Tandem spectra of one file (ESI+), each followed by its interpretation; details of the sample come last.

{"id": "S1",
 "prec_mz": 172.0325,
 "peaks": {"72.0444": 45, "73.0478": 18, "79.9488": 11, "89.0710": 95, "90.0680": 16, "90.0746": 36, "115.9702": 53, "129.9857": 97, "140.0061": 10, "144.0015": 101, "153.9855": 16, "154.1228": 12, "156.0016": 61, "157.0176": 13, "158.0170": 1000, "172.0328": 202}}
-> Reads as metal adduct ion. Retention time: 874 s.

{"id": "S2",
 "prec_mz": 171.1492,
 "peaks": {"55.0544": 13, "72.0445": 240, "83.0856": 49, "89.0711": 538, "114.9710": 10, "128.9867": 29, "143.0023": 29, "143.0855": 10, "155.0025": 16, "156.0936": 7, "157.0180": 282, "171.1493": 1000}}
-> [M+H]+ of C9H18N2O; best candidate, uncertain: 3-Cyclohexyl-1,1-dimethylurea, CN(C)C(=O)NC1CCCCC1. Retention time: 864 s.
Candidates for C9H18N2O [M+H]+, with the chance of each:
- 52% 3-Cyclohexyl-1,1-dimethylurea, CN(C)C(=O)NC1CCCCC1
- 48% not listed
Peak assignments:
- m/z 171.1493 C9H19N2O+ precursor
- m/z 89.0711 C3H9N2O+ (loss of C6H10)
- m/z 83.0856 C6H11+ (loss of C3H8N2O)
- m/z 72.0445 C3H6NO+ (loss of C6H13N)

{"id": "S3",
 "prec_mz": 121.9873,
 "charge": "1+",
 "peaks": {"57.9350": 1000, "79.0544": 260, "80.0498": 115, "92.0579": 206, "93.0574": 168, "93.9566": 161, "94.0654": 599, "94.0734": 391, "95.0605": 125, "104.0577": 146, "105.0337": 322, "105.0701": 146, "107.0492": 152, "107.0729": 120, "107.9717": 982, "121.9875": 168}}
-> Neutral losses: C2H4 to 93.9566. Retention time: 873 s.

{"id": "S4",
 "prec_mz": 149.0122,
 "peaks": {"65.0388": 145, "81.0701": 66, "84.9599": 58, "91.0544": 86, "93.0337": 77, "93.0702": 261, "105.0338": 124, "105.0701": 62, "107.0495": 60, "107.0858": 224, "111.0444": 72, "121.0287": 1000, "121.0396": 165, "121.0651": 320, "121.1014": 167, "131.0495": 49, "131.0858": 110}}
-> No confident match or formula. Retention time: 859 s.

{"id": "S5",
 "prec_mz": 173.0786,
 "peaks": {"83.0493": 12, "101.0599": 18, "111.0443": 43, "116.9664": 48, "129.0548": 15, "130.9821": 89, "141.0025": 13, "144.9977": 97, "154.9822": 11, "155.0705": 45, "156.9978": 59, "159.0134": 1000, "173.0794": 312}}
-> Best ion formula, uncertain: C6H14NaO4+. This ion alone may not settle the call. Some main peaks are unassigned, so the spectrum may be mixed. Retention time: 861 s.

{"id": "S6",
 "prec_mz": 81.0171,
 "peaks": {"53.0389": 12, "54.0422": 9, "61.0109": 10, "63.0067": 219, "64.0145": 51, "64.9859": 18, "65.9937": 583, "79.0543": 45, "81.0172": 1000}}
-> Neutral losses: H2O to 63.0067. Retention time: 863 s.

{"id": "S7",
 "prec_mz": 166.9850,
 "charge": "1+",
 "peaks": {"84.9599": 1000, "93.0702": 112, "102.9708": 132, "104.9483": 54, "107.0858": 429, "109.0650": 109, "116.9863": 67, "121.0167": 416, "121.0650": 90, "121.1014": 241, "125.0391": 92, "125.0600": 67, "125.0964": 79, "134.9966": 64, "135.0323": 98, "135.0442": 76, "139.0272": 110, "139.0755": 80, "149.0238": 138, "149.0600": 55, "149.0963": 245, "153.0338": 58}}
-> Not annotated. Retention time: 857 s.

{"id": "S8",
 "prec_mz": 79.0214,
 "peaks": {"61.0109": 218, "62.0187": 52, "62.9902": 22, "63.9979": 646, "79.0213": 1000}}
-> Best structure, with high confidence: Dimethyl sulfoxide, C[S+](C)[O-] (C2H6OS, [M+H]+). Retention time: 860 s.
Candidates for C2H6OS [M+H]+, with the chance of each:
- 90% Dimethyl sulfoxide, C[S+](C)[O-]
- 10% not listed
Peak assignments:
- m/z 79.0213 C2H7OS+ precursor
- m/z 61.0109 C2H5S+ (loss of H2O)

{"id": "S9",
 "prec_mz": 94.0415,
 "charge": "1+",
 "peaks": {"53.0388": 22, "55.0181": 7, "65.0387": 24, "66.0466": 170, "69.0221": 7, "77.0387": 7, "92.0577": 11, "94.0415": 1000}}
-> Neutral losses: CO to 66.0466. Small ions: 65.0387 C5H5+, 53.0388 C4H5+. Retention time: 852 s.

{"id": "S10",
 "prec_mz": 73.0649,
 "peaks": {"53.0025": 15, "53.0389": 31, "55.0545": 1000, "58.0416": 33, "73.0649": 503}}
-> Ion C4H9O+, likely [M+H]+ of C4H8O; structure open. Class: Organooxygen compounds. Retention time: 873 s.
Candidates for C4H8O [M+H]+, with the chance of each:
- 47% Butanone, CCC(C)=O
- 11% 2-methylpropanal, CC(C)C=O
- 42% not listed
Peak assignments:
- m/z 73.0649 C4H9O+ precursor
- m/z 55.0545 C4H7+ (loss of H2O)

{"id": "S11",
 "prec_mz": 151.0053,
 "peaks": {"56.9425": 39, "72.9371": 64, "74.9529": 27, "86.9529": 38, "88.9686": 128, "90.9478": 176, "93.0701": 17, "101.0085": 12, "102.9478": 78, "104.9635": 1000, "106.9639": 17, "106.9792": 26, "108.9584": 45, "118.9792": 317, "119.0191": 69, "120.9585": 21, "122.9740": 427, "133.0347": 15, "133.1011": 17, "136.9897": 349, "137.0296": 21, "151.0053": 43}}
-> Reads as inorganic or metal-containing ion. Retention time: 865 s.

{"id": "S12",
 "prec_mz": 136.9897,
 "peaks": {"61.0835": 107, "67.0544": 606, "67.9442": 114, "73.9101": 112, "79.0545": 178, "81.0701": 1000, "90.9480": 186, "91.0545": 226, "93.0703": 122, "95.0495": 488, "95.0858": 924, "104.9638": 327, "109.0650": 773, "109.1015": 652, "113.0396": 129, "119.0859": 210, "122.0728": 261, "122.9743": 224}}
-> Reads as iron adduct ion (FeC2H9O3+). A better scan would help confirm this. Retention time: 858 s.

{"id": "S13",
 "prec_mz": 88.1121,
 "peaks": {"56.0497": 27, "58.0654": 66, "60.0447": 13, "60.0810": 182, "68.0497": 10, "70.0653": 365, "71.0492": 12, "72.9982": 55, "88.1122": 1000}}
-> Ion C5H14N+, likely [M+H]+ of C5H13N; structure open. Retention time: 873 s.

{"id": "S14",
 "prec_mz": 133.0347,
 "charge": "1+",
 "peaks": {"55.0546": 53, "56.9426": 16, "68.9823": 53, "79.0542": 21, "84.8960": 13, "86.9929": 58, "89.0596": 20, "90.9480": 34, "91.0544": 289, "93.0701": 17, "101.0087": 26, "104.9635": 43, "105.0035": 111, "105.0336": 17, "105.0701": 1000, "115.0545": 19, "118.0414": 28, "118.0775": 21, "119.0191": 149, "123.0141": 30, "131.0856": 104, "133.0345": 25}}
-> Neutral losses: C2H4 to 105.0035. Retention time: 867 s.

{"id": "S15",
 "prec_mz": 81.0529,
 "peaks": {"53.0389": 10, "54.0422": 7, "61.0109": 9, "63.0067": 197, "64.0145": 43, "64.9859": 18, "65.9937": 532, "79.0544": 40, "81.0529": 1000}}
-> Best ion formula, uncertain: C5H6N+. What was isolated is the M+1 isotope of that ion. Retention time: 853 s.

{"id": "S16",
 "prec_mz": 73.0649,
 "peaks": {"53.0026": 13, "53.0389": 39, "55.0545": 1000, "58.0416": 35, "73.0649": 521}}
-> Ion C4H9O+, likely [M+H]+ of C4H8O; structure open. Class: Organooxygen compounds. Retention time: 862 s.
Candidates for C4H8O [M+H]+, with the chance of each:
- 47% Butanone, CCC(C)=O
- 11% 2-methylpropanal, CC(C)C=O
- 42% not listed
Peak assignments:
- m/z 73.0649 C4H9O+ precursor
- m/z 55.0545 C4H7+ (loss of H2O)

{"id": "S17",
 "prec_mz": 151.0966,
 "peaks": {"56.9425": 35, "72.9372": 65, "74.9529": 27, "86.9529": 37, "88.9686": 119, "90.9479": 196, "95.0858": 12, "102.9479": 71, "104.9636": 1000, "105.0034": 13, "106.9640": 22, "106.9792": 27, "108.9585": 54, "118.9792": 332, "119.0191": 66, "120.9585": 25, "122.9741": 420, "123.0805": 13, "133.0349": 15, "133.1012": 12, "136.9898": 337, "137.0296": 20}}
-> Ion C6H15O4+, likely [M+H]+ of C6H14O4; structure open. Some main peaks are unassigned, so the spectrum may be mixed. Retention time: 861 s.

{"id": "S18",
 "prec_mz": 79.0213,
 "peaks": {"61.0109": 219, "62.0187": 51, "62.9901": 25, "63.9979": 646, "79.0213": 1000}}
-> Best structure, with high confidence: Dimethyl sulfoxide, C[S+](C)[O-] (C2H6OS, [M+H]+). Retention time: 871 s.
Candidates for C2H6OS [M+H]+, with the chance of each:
- 90% Dimethyl sulfoxide, C[S+](C)[O-]
- 10% not listed
Peak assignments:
- m/z 79.0213 C2H7OS+ precursor
- m/z 61.0109 C2H5S+ (loss of H2O)

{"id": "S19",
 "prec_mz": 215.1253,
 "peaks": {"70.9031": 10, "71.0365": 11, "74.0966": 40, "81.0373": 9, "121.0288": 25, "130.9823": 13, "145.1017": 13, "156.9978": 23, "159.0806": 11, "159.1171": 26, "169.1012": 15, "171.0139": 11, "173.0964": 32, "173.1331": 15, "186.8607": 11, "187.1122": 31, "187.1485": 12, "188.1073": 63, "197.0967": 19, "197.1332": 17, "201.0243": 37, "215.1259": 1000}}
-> Small ions: 74.0966 C4H12N+. Retention time: 860 s.

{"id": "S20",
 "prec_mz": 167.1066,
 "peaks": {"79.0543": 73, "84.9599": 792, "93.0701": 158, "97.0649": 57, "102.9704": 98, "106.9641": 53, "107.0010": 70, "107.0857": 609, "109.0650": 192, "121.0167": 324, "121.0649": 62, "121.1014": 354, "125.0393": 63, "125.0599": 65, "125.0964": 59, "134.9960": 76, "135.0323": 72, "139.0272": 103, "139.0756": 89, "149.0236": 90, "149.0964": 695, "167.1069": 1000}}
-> Composition C10H15O2+; not identified further. Retention time: 865 s.
Peak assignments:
- m/z 167.1069 C10H15O2+ precursor
- m/z 149.0964 C10H13O+ (loss of H2O)
- m/z 139.0756 C8H11O2+ (loss of C2H4)
- m/z 125.0964 C8H13O+ (loss of C2H2O)
- m/z 125.0599 C7H9O2+ (loss of C3H6)
- m/z 121.1014 C9H13+ (loss of CH2O2)
- m/z 121.0649 C8H9O+ (loss of C2H6O)
- m/z 109.0650 C7H9O+ (loss of C3H6O)
- m/z 107.0857 C8H11+ (loss of C2H4O2)
- m/z 97.0649 C6H9O+ (loss of C4H6O)
- m/z 93.0701 C7H9+ (loss of C3H6O2)
- m/z 79.0543 C6H7+ (loss of C4H8O2)

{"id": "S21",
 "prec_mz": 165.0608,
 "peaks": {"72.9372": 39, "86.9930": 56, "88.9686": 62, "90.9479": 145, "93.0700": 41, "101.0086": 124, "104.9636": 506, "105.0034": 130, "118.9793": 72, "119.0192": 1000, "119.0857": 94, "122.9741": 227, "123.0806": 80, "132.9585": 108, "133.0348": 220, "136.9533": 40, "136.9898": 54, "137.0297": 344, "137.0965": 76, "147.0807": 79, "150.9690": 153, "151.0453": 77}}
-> Reads as magnesium adduct ion (MgC4H13O5+). Retention time: 866 s.

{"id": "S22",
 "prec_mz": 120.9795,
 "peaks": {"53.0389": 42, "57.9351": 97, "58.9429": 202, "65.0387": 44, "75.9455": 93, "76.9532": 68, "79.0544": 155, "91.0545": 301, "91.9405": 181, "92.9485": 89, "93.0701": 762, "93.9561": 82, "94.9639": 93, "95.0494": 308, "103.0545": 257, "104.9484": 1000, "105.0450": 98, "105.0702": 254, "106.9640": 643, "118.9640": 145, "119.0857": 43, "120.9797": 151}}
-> Reads as nickel adduct ion (NiC2H7O2+). Retention time: 857 s.

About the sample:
Mass spectrometer: Q Exactive HF
Sample metadata: material: river surface water; extract: solid-phase extraction (HLB disk), acetonitrile/water 10:90; setting: river, Luxembourg monitoring; method: LC-HRMS Q Exactive HF, positive mode
Dataset: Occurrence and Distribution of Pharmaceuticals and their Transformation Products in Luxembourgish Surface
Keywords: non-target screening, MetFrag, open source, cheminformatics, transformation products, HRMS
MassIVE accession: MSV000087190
